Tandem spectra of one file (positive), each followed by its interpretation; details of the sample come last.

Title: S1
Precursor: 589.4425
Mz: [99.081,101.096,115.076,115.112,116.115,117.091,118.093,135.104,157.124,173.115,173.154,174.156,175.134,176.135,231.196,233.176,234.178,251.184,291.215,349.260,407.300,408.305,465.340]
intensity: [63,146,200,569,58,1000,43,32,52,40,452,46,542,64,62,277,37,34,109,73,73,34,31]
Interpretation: By mass alone: 115.076 C6H11O2+. Ranked ion formulas (unconfirmed): C31H61N2O8+, score 0.19. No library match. tR 9.0 min.

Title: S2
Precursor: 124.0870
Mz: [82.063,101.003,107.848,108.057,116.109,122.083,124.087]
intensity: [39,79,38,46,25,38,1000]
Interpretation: Best ion formula, uncertain: C6H10N3+. tR 9.1 min.

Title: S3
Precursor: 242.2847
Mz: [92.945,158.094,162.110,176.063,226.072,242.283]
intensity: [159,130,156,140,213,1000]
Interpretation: Best ion formula, uncertain: C16H36N+. tR 9.2 min.

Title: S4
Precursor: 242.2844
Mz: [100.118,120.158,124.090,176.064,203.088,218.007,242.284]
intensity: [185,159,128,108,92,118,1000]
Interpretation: Best ion formula, uncertain: C16H36N+. tR 9.3 min.

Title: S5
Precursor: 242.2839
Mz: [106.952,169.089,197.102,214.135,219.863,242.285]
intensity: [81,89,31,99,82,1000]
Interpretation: Best ion formula, uncertain: C16H36N+. tR 9.3 min.

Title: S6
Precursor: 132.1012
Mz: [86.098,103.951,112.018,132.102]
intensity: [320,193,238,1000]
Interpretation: Composition C6H14NO2+; not identified further. This scan alone may not settle the call. tR 9.3 min.

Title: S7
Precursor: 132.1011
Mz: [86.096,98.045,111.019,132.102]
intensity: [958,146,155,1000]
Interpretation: Ion C6H14NO2+, likely [M+H]+ of C6H13NO2; structure open. Likely class: Carboxylic acids and derivatives. tR 9.4 min.
Candidates for C6H13NO2 [M+H]+, with the chance of each: Isoleucine, CCC(C)C(N)C(=O)O 0.26; Leucine, CC(C)CC(N)C(=O)O 0.04; other 0.70
Annotated peaks: 132.102: C6H14NO2+ precursor; 86.096: C5H12N+

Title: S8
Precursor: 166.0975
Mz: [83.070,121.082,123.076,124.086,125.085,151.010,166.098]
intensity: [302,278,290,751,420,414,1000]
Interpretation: Best ion formula, uncertain: C8H12N3O+. This scan alone may not settle the call. tR 9.7 min.

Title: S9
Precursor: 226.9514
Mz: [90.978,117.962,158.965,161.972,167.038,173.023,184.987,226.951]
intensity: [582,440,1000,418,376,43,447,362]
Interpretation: Reads as inorganic or metal-containing ion. tR 9.8 min.

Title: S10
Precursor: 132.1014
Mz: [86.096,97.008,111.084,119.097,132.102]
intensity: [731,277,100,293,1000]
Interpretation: Ion C6H14NO2+, likely [M+H]+ of C6H13NO2; structure open. Likely class: Carboxylic acids and derivatives. tR 9.8 min.
Candidates for C6H13NO2 [M+H]+, with the chance of each: Leucine, CC(C)CC(N)C(=O)O 0.26; Isoleucine, CCC(C)C(N)C(=O)O 0.05; other 0.69
Annotated peaks: 132.102: C6H14NO2+ precursor; 86.096: C5H12N+

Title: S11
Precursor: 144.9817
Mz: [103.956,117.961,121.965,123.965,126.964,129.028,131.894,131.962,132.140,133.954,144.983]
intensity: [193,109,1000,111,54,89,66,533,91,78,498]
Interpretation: Reads as inorganic or metal-containing ion. tR 9.9 min.

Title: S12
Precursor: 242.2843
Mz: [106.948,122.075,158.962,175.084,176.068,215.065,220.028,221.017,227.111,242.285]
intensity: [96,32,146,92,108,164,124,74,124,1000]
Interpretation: Best ion formula, uncertain: C16H36N+. tR 9.9 min.

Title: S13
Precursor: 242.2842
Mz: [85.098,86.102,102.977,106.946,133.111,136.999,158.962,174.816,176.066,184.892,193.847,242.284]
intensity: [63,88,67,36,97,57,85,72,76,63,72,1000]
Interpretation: Best ion formula, uncertain: C16H36N+. tR 9.9 min.

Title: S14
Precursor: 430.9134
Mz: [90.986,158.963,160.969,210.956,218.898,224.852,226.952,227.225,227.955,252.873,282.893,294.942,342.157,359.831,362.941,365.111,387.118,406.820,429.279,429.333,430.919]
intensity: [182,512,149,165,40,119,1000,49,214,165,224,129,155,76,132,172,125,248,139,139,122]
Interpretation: Reads as inorganic or metal-containing ion. This scan alone may not settle the call. tR 9.9 min.

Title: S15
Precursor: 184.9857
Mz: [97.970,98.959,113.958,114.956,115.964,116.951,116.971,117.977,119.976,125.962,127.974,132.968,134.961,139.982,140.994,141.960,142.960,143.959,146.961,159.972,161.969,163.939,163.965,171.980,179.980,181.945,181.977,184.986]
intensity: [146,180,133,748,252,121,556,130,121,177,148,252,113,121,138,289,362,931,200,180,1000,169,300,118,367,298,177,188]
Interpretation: Reads as inorganic or metal-containing ion. This scan alone may not settle the call. tR 10.0 min.

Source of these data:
Sample origin: Homo sapiens
Mass spectrometer: maXis
Study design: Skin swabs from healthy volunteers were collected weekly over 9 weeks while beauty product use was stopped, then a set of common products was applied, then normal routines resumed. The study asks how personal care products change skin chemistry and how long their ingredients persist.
Method: C18 positive ESI, maXis Q-TOF
Clinical group: healthy
Treatment: common beauty products applied
Time: week 4
Material: skin swab, Armpit
Project: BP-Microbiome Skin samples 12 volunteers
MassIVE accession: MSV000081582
